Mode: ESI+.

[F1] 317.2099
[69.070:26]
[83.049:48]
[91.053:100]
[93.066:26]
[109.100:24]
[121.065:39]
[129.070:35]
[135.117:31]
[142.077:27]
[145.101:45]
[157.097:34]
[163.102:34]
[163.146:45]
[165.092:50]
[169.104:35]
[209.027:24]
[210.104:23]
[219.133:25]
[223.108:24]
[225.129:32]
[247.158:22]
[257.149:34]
The ion is C20H29O3+. tR 14.4 min.

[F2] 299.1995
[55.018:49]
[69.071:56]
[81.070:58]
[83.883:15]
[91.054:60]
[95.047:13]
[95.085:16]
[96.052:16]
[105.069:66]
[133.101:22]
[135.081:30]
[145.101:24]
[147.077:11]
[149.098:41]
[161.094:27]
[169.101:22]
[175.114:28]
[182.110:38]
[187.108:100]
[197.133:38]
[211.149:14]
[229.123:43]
The ion is C20H27O2+. tR 14.4 min.
Ranked candidates for C20H26O2 [M+H]+: Norethynodrel, C#CC1(O)CCC2C3CCC4=C(CCC(=O)C4)C3CCC21C 16% | C=CC1(C)CCC2=C(C1)C(=O)CC1C(C)(C)C(=O)C=CC21C 8% | C=CC1(C)CCC2C(=CCC3C(C)(C)C(=O)C=CC23C)C1=O 6% | C=CC1(C)C2C(=O)C=C3C4(C)CCC(=O)C(C)(C)C4CCC321 3% | 4-oxoretinal, CC(C=CC=C(C)C=CC1=C(C)C(=O)CCC1(C)C)=CC=O 3% | none of these 64%
Peak formulas, by exact mass: 55.018 = C3H3O+ | 69.071 = C5H9+ | 81.070 = C6H9+ | 91.054 = C7H7+ | 95.085 = C7H11+ | 105.069 = C8H9+ | 133.101 = C10H13+ | 135.081 = C9H11O+ | 145.101 = C11H13+ | 169.101 = C13H13+ | 182.110 = C14H14+• | 197.133 = C15H17+ | 211.149 = C16H19+ loss of C4H8O2 | 229.123 = C15H17O2+ loss of C5H10

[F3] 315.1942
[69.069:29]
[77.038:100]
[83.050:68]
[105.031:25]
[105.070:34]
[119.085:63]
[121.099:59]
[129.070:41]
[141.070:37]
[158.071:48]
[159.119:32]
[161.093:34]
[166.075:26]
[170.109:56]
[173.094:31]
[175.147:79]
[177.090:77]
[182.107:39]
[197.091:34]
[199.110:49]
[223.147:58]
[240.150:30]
The ion is C20H27O3+. tR 14.4 min.

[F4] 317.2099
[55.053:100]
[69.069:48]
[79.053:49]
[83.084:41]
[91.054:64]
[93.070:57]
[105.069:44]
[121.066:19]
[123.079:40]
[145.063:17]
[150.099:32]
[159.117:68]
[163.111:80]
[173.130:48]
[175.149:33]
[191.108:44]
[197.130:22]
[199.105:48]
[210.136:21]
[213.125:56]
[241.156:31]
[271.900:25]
The ion is C20H29O3+. tR 14.4 min.

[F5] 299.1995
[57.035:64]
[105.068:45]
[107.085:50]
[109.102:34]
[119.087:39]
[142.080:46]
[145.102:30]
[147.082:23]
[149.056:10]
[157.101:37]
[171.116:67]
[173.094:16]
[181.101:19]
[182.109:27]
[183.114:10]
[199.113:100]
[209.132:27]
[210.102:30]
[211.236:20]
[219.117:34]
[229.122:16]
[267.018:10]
Best ion formula, uncertain: C20H27O2+. tR 14.4 min.

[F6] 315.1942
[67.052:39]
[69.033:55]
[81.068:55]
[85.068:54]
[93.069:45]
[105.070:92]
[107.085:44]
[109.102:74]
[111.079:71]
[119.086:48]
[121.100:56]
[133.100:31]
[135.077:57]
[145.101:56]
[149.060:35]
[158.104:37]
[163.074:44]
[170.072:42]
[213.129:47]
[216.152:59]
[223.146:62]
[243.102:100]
The ion is C20H27O3+. tR 14.4 min.

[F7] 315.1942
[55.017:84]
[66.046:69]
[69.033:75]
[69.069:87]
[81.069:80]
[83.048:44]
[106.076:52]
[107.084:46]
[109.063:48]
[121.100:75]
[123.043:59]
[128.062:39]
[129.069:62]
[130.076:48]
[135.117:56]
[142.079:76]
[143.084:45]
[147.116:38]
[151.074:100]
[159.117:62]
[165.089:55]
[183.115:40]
The ion is C20H27O3+. tR 14.5 min.

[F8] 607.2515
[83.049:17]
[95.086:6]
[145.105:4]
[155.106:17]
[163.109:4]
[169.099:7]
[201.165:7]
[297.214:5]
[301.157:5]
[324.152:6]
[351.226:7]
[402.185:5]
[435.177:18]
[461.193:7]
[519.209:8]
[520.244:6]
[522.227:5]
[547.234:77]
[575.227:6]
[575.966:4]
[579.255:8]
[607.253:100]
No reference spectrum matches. No formula scored well. Losses from the precursor: C2H4O2 to 547.234. By mass alone: 95.086 C7H11+. tR 14.5 min.

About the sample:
Organism or sample type: Sandwithia guyanensis
Mass spectrometer: 6520 Quadrupole Time-of-Flight LC/MS
Preparation in this study: Bark extract fractionated chromatographically; fractions analysed by LC-MS/MS in positive mode on an Agilent 6520 QTOF.
Material: bark
Fraction: F9
Data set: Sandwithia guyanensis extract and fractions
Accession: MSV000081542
